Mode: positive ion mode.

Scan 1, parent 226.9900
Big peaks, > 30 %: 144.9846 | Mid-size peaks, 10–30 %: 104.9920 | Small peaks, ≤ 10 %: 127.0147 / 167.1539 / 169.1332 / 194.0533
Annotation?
Reads as inorganic or metal-containing ion. RT = 155 s

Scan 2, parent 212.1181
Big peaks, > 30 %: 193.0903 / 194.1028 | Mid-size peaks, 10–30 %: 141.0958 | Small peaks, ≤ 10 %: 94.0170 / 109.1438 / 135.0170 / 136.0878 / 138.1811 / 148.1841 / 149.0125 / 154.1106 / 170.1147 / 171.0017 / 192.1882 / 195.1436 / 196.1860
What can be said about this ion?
Best ion formula, uncertain: C13H14N3+. This scan alone may not settle the call. Much of the strong signal is not assigned to this ion. RT = 179 s

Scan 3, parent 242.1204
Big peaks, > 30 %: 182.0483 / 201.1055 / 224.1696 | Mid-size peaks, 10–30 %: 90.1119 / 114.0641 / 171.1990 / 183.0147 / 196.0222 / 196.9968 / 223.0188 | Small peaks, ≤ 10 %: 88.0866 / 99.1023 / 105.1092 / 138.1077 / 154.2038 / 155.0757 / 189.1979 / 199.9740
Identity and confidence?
Best ion formula, uncertain: C12H20NO2S+. This scan alone may not settle the call. Much of the strong signal is not assigned to this ion. RT = 130 s

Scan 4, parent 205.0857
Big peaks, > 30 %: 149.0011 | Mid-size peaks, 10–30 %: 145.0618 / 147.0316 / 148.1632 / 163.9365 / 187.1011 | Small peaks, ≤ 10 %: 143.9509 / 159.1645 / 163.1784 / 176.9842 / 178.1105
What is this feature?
Best ion formula, uncertain: C12H13O3+. This scan alone may not settle the call. Much of the strong signal is not assigned to this ion. RT = 126 s

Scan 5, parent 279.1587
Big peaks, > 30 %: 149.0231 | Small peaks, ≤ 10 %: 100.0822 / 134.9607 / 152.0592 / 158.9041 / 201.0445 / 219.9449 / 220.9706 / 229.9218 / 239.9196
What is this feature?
C16H23O4+; most likely C16H22O4 as [M+H]+. No structure assigned. Class: Benzene and substituted derivatives. This scan alone may not settle the call. RT = 119 s.
Peak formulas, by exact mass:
  149.0231: C8H5O3+
Possible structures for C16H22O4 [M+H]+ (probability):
  Dibutyl phthalate, CCCCOC(=O)c1ccccc1C(=O)OCCCC 0.25
  Diisobutyl phthalate, CC(C)COC(=O)c1ccccc1C(=O)OCC(C)C 0.06
  Octyl hydrogen phthalate, CCCCCCCCOC(=O)c1ccccc1C(=O)O 0.05
  something else 0.64

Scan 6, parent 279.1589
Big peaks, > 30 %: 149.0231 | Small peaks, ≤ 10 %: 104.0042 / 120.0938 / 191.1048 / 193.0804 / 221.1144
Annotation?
C16H23O4+; most likely C16H22O4 as [M+H]+. No structure assigned. Class: Benzene and substituted derivatives. This scan alone may not settle the call. RT = 166 s.
Peak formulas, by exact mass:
  149.0231: C8H5O3+
Possible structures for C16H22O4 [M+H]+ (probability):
  Dibutyl phthalate, CCCCOC(=O)c1ccccc1C(=O)OCCCC 0.16
  Butyl isobutyl phthalate, CCCCOC(=O)c1ccccc1C(=O)OCC(C)C 0.07
  Octyl hydrogen phthalate, CCCCCCCCOC(=O)c1ccccc1C(=O)O 0.03
  Diisobutyl phthalate, CC(C)COC(=O)c1ccccc1C(=O)OCC(C)C 0.03
  something else 0.71

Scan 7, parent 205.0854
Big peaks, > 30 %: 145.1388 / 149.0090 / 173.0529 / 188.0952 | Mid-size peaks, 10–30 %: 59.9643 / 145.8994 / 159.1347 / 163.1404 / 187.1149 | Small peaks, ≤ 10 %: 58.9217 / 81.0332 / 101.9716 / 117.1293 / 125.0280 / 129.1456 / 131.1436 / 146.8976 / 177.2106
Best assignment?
Best ion formula, uncertain: C12H13O3+. Possibly formed in the source. Much of the strong signal is not assigned to this ion. RT = 146 s

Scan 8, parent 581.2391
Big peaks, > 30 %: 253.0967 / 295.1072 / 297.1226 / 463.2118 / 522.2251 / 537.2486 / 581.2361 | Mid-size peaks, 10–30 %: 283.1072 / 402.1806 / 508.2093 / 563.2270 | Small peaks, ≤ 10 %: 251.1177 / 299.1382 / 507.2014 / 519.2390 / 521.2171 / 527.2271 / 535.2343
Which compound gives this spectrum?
C33H33N4O6+; most likely C33H32N4O6 as [M+H]+. No structure assigned. Class: Tetrapyrroles and derivatives. RT = 173 s.
Peak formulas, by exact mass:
  251.1177: C16H15N2O+
  253.0967: C15H13N2O2+
  283.1072: C16H15N2O3+
  295.1072: C17H15N2O3+
  297.1226: C17H17N2O3+
  299.1382: C17H19N2O3+
  402.1806: C24H24N3O3+
  507.2014: C30H27N4O4+
  519.2390: C32H31N4O3+
  521.2171: C31H29N4O4+
  527.2271: C30H31N4O5+
  535.2343: C32H31N4O4+
  537.2486: C32H33N4O4+
  563.2270: C33H31N4O5+
  581.2361: C33H33N4O6+ (precursor)

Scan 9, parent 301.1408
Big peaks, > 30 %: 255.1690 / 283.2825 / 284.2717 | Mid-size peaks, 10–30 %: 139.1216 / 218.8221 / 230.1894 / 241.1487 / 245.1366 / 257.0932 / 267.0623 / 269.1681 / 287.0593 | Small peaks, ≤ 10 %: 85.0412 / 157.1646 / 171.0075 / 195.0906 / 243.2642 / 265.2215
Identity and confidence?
The ion is C16H22NaO4+. This ion alone may not settle the call. RT = 166 s

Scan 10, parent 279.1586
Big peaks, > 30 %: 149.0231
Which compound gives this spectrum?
C16H23O4+; most likely C16H22O4 as [M+H]+. No structure assigned. Class: Benzene and substituted derivatives. RT = 141 s.
Peak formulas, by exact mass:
  149.0231: C8H5O3+
Possible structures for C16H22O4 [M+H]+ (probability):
  Dibutyl phthalate, CCCCOC(=O)c1ccccc1C(=O)OCCCC 0.27
  Octyl hydrogen phthalate, CCCCCCCCOC(=O)c1ccccc1C(=O)O 0.05
  Diisobutyl phthalate, CC(C)COC(=O)c1ccccc1C(=O)OCC(C)C 0.05
  something else 0.63

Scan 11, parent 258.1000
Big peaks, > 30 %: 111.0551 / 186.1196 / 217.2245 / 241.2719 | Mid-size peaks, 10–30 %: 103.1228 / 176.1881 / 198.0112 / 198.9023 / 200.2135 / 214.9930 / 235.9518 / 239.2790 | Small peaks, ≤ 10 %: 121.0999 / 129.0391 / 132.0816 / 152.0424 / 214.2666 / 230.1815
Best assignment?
Small ions: 111.0551 C5H7N2O+, 103.1228 C5H15N2+. RT = 123 s

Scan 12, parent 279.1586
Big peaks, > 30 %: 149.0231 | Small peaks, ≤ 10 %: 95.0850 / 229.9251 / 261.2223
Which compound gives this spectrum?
Tentatively Dibutyl phthalate, CCCCOC(=O)c1ccccc1C(=O)OCCCC or a related isomer (C16H22O4, [M+H]+). Class: Benzene and substituted derivatives. RT = 176 s.
Peak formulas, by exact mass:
  149.0231: C8H5O3+
Possible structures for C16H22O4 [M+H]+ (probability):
  Dibutyl phthalate, CCCCOC(=O)c1ccccc1C(=O)OCCCC 0.52
  Diisobutyl phthalate, CC(C)COC(=O)c1ccccc1C(=O)OCC(C)C 0.07
  MEHP, CCCCC(CC)COC(=O)c1ccccc1C(=O)O 0.05
  something else 0.36

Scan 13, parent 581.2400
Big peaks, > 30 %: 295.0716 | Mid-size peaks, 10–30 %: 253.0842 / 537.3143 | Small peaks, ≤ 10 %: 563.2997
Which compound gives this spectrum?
Best ion formula, uncertain: C33H33N4O6+. Class: Tetrapyrroles and derivatives. This scan alone may not settle the call. RT = 144 s.
Peak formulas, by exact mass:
  253.0842: C14H11N3O2+•
  295.0716: C16H11N2O4+

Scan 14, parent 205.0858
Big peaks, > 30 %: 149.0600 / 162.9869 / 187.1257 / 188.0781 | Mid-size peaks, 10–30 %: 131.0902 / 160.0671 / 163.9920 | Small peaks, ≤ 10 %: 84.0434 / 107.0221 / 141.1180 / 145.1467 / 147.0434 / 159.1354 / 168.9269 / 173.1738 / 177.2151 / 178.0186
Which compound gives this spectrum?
Best ion formula, uncertain: C12H13O3+. This scan alone may not settle the call. Much of the strong signal is not assigned to this ion. RT = 171 s

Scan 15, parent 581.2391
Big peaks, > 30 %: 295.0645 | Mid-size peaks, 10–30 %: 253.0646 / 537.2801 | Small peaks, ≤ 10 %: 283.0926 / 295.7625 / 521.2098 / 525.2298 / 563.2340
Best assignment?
Best ion formula, uncertain: C33H33N4O6+. This scan alone may not settle the call. RT = 174 s

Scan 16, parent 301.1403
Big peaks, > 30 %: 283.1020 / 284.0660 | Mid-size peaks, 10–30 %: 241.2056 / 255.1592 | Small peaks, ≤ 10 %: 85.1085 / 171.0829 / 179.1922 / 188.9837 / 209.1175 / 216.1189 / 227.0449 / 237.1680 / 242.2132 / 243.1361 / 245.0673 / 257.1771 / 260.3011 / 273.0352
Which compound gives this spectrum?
Best ion formula, uncertain: C16H22NaO4+. This scan alone may not settle the call. RT = 176 s

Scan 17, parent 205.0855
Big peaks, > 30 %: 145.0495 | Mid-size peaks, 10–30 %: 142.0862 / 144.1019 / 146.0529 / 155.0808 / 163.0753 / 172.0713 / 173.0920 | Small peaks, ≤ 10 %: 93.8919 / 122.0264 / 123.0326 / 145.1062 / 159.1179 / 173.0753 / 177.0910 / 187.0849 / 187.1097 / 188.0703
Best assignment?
Neutral losses: C2H2O to 163.0753. Small ions: 144.1019 C7H14NO2+, 142.0862 C7H12NO2+. RT = 138 s

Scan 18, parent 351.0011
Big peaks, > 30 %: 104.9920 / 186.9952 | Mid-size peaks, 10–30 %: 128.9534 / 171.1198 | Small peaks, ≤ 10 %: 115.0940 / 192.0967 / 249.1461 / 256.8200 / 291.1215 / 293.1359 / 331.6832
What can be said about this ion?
Probably not a sample metabolite as such: salt cluster ion, C8H12O8Na5+. RT = 154 s

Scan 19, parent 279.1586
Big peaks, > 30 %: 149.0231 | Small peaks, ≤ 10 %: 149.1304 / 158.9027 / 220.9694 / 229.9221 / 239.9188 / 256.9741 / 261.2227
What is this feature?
C16H23O4+; most likely C16H22O4 as [M+H]+. No structure assigned. Class: Benzene and substituted derivatives. RT = 107 s.
Peak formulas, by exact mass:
  149.0231: C8H5O3+
Possible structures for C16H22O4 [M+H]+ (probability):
  Dibutyl phthalate, CCCCOC(=O)c1ccccc1C(=O)OCCCC 0.30
  Diisobutyl phthalate, CC(C)COC(=O)c1ccccc1C(=O)OCC(C)C 0.08
  MEHP, CCCCC(CC)COC(=O)c1ccccc1C(=O)O 0.05
  Octyl hydrogen phthalate, CCCCCCCCOC(=O)c1ccccc1C(=O)O 0.05
  something else 0.52

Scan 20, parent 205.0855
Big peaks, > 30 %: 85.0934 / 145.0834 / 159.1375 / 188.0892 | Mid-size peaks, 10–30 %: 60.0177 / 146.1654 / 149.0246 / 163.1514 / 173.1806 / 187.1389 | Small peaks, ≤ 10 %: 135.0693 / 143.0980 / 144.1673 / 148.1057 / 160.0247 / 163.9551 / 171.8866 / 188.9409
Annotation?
Best ion formula, uncertain: C12H13O3+. This scan alone may not settle the call. Much of the strong signal is not assigned to this ion. RT = 139 s

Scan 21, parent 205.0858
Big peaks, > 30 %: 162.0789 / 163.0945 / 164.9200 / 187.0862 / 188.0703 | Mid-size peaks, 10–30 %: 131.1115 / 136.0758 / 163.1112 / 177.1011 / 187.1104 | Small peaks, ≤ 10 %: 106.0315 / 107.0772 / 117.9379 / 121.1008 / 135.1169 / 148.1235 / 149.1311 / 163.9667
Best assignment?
Best ion formula, uncertain: C12H13O3+. This scan alone may not settle the call. RT = 179 s

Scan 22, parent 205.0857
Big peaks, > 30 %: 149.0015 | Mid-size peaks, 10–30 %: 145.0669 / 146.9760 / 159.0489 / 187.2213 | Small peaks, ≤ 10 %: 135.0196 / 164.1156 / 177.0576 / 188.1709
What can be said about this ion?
Best ion formula, uncertain: C12H13O3+. This scan alone may not settle the call. Much of the strong signal is not assigned to this ion. RT = 114 s

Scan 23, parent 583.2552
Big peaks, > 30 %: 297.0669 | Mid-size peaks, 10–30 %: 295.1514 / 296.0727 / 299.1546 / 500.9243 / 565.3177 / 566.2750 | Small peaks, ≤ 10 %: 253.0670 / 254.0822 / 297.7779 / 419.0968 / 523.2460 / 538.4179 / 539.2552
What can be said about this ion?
Best ion formula, uncertain: C33H35N4O6+. This scan alone may not settle the call. RT = 160 s

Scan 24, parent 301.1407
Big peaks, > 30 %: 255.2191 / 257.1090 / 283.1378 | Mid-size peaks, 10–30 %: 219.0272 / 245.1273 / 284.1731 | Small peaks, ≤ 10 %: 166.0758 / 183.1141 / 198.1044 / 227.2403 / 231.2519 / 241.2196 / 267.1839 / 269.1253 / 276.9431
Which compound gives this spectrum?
The ion is C16H22NaO4+. This ion alone may not settle the call. RT = 154 s

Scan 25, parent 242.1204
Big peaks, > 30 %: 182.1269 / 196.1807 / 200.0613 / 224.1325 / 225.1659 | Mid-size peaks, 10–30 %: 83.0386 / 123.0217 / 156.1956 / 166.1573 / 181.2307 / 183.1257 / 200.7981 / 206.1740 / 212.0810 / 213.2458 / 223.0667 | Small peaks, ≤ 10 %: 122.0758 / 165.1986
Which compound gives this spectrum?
Best ion formula, uncertain: C12H20NO2S+. This scan alone may not settle the call. Much of the strong signal is not assigned to this ion. RT = 118 s

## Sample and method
MS platform: LTQ Velos ETD
Study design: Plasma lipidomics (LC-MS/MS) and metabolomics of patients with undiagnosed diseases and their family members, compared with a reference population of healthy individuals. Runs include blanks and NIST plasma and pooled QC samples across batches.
Method: LC-MS/MS lipidomics, positive mode
Run type: pooled QC
Project: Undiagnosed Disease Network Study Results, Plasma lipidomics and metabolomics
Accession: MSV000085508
